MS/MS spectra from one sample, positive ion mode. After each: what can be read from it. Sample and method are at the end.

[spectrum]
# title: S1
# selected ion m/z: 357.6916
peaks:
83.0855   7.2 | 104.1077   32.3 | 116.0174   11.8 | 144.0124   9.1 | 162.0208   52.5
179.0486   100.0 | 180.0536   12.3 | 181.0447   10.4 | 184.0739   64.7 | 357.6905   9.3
By mass alone: 104.1077 C5H14NO+, 83.0855 C6H11+. tR 3.9 min.

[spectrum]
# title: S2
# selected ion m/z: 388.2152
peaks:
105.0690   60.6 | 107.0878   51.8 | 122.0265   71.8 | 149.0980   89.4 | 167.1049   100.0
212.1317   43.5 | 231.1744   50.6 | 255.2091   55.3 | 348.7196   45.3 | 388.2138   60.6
Unknown. tR 3.9 min.

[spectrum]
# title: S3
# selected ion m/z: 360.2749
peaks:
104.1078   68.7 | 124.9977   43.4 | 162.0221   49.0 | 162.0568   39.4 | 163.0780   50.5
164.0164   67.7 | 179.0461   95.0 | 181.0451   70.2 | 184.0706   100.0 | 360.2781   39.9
By mass alone: 104.1078 C5H14NO+. tR 3.9 min.

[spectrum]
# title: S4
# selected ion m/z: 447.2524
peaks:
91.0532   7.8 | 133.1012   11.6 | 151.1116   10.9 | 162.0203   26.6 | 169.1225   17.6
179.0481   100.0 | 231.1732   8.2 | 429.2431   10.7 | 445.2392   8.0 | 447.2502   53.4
Ion C21H39N2O6S+, likely [M+H]+ of C21H38N2O6S; structure open. Class: Carboxylic acids and derivatives. This scan alone may not settle the call. tR 4.0 min.
Annotated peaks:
- 447.2502 C21H39N2O6S+ (precursor)
- 429.2431 C21H37N2O5S+ (loss of H2O)
- 231.1732 C16H23O+
- 169.1225 C10H17O2+
- 162.0203 C5H8NO3S+
- 151.1116 C10H15O+
- 133.1012 C10H13+
- 91.0532 C7H7+

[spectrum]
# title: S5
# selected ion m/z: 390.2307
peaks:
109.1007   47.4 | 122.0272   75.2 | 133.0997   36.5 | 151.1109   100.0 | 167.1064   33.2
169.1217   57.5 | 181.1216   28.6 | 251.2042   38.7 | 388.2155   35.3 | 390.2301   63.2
Tentative composition C19H36NO5S+. This scan alone may not settle the call. tR 4.0 min.
Annotated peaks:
- 390.2301 C19H36NO5S+ (precursor)
- 181.1216 C11H17O2+
- 169.1217 C10H17O2+
- 167.1064 C10H15O2+
- 151.1109 C10H15O+
- 133.0997 C10H13+
- 122.0272 C3H8NO2S+
- 109.1007 C8H13+

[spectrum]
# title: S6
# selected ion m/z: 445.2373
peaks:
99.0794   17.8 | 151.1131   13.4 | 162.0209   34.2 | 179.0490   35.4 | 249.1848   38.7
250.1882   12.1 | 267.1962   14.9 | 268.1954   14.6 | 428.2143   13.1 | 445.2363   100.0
Ion C21H37N2O6S+, likely [M+H]+ of C21H36N2O6S; structure open. This scan alone may not settle the call. tR 4.0 min.
Annotated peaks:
- 445.2363 C21H37N2O6S+ (precursor)
- 267.1962 C16H27O3+ (loss of C5H10N2O3S)
- 249.1848 C16H25O2+ (loss of C5H12N2O4S)
- 162.0209 C5H8NO3S+
- 99.0794 C6H11O+

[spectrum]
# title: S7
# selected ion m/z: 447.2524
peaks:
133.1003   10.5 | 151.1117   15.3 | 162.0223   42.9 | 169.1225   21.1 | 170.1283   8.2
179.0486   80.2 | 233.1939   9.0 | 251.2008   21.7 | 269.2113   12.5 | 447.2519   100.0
Ion C21H39N2O6S+, likely [M+H]+ of C21H38N2O6S; structure open. Class: Carboxylic acids and derivatives. This scan alone may not settle the call. tR 4.0 min.
Annotated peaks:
- 447.2519 C21H39N2O6S+ (precursor)
- 269.2113 C16H29O3+ (loss of C5H10N2O3S)
- 251.2008 C16H27O2+ (loss of C5H12N2O4S)
- 233.1939 C13H29OS+
- 169.1225 C10H17O2+
- 162.0223 C5H8NO3S+
- 151.1117 C10H15O+
- 133.1003 C10H13+

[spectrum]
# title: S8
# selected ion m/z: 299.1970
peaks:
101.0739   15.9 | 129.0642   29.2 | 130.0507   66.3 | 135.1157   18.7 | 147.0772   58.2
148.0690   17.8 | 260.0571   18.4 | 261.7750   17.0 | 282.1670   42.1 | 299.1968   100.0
Ion C15H27N2O4+, likely [M+H]+ of C15H26N2O4; structure open. tR 4.0 min.

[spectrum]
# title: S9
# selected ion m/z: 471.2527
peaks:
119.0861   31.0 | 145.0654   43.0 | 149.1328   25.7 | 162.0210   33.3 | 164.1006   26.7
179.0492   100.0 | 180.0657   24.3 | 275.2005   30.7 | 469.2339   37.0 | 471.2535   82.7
By mass alone: 149.1328 C11H17+, 119.0861 C9H11+. tR 4.1 min.

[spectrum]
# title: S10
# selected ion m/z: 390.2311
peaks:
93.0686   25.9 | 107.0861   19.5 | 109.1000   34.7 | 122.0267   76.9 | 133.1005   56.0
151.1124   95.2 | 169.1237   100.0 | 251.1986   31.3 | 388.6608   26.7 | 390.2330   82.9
Ion C19H36NO5S+, likely [M+H]+ of C19H35NO5S; structure open. This scan alone may not settle the call. tR 4.1 min.
Annotated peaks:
- 390.2330 C19H36NO5S+ (precursor)
- 251.1986 C16H27O2+ (loss of C3H9NO3S)
- 169.1237 C10H17O2+
- 151.1124 C10H15O+
- 133.1005 C10H13+
- 122.0267 C3H8NO2S+
- 109.1000 C8H13+
- 107.0861 C8H11+
- 93.0686 C7H9+

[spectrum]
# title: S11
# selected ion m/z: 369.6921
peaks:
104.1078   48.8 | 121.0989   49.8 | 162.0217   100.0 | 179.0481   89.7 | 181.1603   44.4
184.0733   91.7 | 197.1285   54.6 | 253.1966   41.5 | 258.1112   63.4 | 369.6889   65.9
By mass alone: 104.1078 C5H14NO+. tR 4.1 min.

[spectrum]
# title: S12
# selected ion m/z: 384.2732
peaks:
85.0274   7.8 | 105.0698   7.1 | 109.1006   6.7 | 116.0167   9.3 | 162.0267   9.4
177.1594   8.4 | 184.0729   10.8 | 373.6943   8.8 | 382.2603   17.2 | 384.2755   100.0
By mass alone: 105.0698 C8H9+. tR 4.1 min.

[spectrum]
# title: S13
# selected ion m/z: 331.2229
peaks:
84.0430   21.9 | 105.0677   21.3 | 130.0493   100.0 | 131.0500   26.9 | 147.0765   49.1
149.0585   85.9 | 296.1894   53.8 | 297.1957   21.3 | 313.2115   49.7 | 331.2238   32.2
Ion C16H31N2O5+, likely [M+H]+ of C16H30N2O5; structure open. Class: Carboxylic acids and derivatives. tR 4.1 min.
Annotated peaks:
- 331.2238 C16H31N2O5+ (precursor)
- 313.2115 C16H29N2O4+ (loss of H2O)
- 149.0585 C9H9O2+ (loss of C7H22N2O3)
- 147.0765 C5H11N2O3+ (loss of C11H20O2)
- 130.0493 C5H8NO3+
- 84.0430 C4H6NO+

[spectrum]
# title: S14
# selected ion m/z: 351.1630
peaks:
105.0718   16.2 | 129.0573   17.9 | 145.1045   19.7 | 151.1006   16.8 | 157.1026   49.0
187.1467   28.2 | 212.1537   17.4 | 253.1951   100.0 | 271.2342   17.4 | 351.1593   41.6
Tentative composition C19H27O4S+. tR 4.1 min.
Annotated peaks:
- 351.1593 C19H27O4S+ (precursor)
- 253.1951 C19H25+ (loss of H2O4S)
- 187.1467 C14H19+ (loss of C5H8O4S)
- 145.1045 C8H17S+
- 105.0718 C5H13S+

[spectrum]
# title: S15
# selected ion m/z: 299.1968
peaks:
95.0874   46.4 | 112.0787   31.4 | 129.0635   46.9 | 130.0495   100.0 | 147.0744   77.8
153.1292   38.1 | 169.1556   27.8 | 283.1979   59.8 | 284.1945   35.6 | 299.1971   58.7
Ion C15H27N2O4+, likely [M+H]+ of C15H26N2O4; structure open. Much of the strong signal is not assigned to this ion. tR 4.2 min.

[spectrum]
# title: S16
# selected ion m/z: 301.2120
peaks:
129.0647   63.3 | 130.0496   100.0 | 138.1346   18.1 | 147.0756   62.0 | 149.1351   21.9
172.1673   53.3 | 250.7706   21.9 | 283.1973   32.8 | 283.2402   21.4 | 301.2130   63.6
Likely Gln-C10:0, CCCCCCCCCC(=O)NC(CCC(N)=O)C(=O)O or a close isomer (C15H28N2O4, [M+H]+). tR 4.2 min.

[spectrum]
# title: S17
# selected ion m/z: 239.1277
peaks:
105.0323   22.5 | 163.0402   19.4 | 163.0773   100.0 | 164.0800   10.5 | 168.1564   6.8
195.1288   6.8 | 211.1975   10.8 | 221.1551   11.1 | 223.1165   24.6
The ion is C13H19O4+. This scan alone may not settle the call. Much of the strong signal is not assigned to this ion. tR 4.2 min.

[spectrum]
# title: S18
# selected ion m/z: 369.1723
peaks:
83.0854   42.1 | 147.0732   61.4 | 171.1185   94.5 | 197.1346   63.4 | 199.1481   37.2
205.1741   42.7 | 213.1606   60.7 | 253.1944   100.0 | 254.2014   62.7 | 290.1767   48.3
The ion is C19H29O5S+. This scan alone may not settle the call. Much of the strong signal is not assigned to this ion. tR 4.2 min.

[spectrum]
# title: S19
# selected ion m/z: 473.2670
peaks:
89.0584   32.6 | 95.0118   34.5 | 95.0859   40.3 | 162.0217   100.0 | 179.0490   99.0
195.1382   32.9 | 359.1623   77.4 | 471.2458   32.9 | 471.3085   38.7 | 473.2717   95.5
By mass alone: 95.0859 C7H11+, 89.0584 C4H9O2+. tR 4.2 min.

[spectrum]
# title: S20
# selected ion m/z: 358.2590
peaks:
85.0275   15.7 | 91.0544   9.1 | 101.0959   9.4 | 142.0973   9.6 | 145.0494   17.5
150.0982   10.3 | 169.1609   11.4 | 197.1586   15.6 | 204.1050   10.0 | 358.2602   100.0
By mass alone: 91.0544 C7H7+. tR 4.2 min.

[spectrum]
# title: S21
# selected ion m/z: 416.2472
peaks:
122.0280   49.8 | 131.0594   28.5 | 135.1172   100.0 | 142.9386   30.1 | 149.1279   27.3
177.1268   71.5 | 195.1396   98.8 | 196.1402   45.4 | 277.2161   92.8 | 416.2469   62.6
Tentative composition C21H38NO5S+. tR 4.2 min.
Annotated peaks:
- 416.2469 C21H38NO5S+ (precursor)
- 277.2161 C18H29O2+ (loss of C3H9NO3S)
- 177.1268 C12H17O+
- 135.1172 C10H15+
- 122.0280 C3H8NO2S+

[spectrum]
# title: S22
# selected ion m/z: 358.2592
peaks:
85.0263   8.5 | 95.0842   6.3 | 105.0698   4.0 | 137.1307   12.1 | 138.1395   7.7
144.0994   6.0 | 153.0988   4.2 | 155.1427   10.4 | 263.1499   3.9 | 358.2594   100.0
Tentative composition C19H36NO5+. tR 4.3 min.

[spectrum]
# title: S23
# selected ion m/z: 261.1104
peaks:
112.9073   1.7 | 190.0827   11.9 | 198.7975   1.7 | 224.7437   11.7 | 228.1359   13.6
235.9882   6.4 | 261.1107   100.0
Tentative composition C13H18NaO4+. This scan alone may not settle the call. tR 4.3 min.

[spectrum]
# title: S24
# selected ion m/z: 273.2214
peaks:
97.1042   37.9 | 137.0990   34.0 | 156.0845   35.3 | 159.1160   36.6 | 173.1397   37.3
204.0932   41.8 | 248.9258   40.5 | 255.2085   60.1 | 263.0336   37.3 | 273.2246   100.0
Unknown. tR 4.3 min.

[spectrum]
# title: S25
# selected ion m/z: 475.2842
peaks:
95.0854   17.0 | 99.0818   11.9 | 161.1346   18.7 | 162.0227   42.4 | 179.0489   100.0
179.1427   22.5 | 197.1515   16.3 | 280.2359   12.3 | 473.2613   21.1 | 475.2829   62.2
Ion C23H43N2O6S+, likely [M+H]+ of C23H42N2O6S; structure open. Class: Carboxylic acids and derivatives. This scan alone may not settle the call. tR 4.3 min.
Annotated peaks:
- 475.2829 C23H43N2O6S+ (precursor)
- 179.1427 C12H19O+
- 162.0227 C5H8NO3S+
- 161.1346 C9H21S+
- 99.0818 C6H11O+
- 95.0854 C7H11+

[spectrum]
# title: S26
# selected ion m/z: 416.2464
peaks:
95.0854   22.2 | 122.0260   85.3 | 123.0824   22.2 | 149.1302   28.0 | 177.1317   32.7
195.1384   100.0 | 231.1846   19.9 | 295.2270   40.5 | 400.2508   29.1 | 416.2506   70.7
By mass alone: 95.0854 C7H11+. tR 4.3 min.

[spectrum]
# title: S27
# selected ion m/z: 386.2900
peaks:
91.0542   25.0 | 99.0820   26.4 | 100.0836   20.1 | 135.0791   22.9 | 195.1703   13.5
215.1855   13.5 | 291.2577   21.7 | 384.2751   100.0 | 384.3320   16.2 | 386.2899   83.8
Formula candidates: C21H40NO5+ (score 0.32, explains 54%). By mass alone: 91.0542 C7H7+. tR 4.3 min.

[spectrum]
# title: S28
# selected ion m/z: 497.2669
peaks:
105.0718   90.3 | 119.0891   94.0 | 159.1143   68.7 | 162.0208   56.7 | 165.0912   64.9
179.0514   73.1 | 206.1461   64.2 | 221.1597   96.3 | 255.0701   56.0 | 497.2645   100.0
Tentative composition C25H41N2O6S+. This scan alone may not settle the call. tR 4.3 min.
Annotated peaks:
- 497.2645 C25H41N2O6S+ (precursor)
- 255.0701 C12H15O4S+
- 179.0514 C10H11OS+
- 165.0912 C10H13O2+
- 162.0208 C5H8NO3S+
- 119.0891 C6H15S+
- 105.0718 C5H13S+

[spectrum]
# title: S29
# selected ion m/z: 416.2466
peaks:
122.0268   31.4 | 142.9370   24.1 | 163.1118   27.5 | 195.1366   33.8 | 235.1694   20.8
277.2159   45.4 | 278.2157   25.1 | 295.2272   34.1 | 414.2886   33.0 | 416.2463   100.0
Formula candidates: C21H38NO5S+ (score 0.34, explains 72%). tR 4.3 min.

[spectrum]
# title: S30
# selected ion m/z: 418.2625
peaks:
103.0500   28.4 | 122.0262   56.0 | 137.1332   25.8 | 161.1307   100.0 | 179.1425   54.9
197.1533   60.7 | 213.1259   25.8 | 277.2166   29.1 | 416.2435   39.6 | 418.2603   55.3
Ion C21H40NO5S+, likely [M+H]+ of C21H39NO5S; structure open. This scan alone may not settle the call. tR 4.4 min.
Annotated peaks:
- 418.2603 C21H40NO5S+ (precursor)
- 277.2166 C18H29O2+ (loss of C3H11NO3S)
- 213.1259 C15H17O+
- 197.1533 C12H21O2+
- 179.1425 C12H19O+
- 137.1332 C10H17+
- 122.0262 C3H8NO2S+

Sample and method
Source: Homo sapiens
Mass spectrometer: maXis
Sample metadata: treatment: personal products before study; clinical group: healthy; material: skin swab, Armpit; method: C18 positive ESI, maXis Q-TOF; time: week 0.5
Title: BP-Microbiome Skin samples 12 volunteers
